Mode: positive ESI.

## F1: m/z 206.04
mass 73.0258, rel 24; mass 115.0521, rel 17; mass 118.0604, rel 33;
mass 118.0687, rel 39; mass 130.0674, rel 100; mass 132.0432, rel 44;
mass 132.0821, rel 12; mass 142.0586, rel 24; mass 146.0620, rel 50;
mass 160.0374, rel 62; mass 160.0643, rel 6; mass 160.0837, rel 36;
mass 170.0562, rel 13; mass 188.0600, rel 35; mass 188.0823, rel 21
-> Reads as inorganic or metal-containing ion. This scan alone may not settle the call. Elutes at 433 s.

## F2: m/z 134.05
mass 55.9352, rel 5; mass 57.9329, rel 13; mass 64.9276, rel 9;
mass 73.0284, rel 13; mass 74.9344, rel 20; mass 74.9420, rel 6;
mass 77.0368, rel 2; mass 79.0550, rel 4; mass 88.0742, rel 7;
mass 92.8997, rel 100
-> Reads as inorganic or metal-containing ion. Elutes at 433 s.

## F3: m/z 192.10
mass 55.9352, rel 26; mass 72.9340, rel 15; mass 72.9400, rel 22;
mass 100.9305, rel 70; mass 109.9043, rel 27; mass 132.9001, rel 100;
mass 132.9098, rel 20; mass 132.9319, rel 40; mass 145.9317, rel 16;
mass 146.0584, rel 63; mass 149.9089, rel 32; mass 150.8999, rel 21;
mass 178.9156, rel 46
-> Reads as inorganic or metal-containing ion. This scan alone may not settle the call. Elutes at 433 s.

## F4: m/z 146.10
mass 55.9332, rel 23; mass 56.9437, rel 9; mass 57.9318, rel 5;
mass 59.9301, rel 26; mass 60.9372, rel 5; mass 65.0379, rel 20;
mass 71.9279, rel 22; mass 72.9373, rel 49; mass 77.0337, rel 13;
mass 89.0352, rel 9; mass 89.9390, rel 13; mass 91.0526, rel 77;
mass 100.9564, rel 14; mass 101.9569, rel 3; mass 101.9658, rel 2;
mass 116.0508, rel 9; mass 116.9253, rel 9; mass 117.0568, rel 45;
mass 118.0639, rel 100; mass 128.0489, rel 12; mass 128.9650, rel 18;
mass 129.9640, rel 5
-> Reads as inorganic or metal-containing ion. This scan alone may not settle the call. Elutes at 434 s.

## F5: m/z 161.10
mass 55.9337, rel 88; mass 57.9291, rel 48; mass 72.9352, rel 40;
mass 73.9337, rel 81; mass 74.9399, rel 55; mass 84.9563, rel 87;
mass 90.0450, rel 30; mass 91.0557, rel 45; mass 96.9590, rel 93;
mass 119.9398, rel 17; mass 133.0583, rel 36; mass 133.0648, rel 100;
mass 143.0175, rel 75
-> Reads as inorganic or metal-containing ion. This scan alone may not settle the call. Elutes at 434 s.

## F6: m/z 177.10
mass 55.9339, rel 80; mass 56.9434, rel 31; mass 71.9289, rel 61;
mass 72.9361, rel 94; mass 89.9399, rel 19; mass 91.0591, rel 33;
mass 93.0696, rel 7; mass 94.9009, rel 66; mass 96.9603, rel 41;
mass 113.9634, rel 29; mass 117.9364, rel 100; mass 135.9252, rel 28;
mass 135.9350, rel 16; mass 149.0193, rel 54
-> Reads as inorganic or metal-containing ion. Elutes at 434 s.

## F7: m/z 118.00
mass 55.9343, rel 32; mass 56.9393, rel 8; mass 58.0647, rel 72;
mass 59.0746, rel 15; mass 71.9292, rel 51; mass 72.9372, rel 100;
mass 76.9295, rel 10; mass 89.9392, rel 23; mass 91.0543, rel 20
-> Reads as inorganic or metal-containing ion. Elutes at 434 s.

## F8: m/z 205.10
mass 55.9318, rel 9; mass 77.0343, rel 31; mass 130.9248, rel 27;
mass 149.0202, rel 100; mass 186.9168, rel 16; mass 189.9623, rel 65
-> Reads as inorganic or metal-containing ion. This scan alone may not settle the call. Elutes at 434 s.

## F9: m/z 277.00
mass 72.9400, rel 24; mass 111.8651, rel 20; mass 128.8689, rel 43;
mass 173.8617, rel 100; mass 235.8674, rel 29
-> Reads as inorganic or metal-containing ion. This scan alone may not settle the call. Elutes at 434 s.

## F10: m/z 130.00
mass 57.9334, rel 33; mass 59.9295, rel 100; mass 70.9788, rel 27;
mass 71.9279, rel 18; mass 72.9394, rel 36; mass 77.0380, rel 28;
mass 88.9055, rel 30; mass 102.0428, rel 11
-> Reads as inorganic or metal-containing ion. This scan alone may not settle the call. Elutes at 434 s.

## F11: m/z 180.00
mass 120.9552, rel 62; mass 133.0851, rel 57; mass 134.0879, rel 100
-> Reads as inorganic or metal-containing ion. This scan alone may not settle the call. Elutes at 434 s.

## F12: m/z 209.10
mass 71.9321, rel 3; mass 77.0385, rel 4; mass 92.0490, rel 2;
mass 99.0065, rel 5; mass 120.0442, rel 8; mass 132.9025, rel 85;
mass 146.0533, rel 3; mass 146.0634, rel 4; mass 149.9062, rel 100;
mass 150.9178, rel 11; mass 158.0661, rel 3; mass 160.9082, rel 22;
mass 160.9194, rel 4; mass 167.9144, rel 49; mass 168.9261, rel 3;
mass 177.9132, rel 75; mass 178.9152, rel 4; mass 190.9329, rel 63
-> Reads as inorganic or metal-containing ion. Elutes at 435 s.

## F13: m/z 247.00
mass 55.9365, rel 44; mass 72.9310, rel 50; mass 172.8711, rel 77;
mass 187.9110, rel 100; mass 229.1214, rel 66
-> Reads as inorganic or metal-containing ion. This scan alone may not settle the call. Elutes at 435 s.

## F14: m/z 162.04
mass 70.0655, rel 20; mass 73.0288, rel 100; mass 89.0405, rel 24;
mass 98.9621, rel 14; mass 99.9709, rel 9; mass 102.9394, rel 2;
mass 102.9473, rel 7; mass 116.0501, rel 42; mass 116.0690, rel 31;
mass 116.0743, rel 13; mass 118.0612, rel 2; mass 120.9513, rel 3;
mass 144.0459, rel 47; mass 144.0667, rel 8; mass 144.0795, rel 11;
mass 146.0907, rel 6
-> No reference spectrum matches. No confident formula. Elutes at 435 s.

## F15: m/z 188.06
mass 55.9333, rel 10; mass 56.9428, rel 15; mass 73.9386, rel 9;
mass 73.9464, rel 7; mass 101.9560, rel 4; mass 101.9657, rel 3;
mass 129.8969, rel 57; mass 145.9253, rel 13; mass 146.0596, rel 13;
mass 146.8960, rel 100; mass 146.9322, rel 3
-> Reads as inorganic or metal-containing ion. Elutes at 435 s.

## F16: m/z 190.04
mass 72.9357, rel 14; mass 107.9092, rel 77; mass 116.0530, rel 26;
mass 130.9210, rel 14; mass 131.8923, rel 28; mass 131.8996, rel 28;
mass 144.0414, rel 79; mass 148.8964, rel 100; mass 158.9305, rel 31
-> Reads as inorganic or metal-containing ion. Elutes at 435 s.

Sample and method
MS platform: ABI Sciex 5600 TripleTOF
Sample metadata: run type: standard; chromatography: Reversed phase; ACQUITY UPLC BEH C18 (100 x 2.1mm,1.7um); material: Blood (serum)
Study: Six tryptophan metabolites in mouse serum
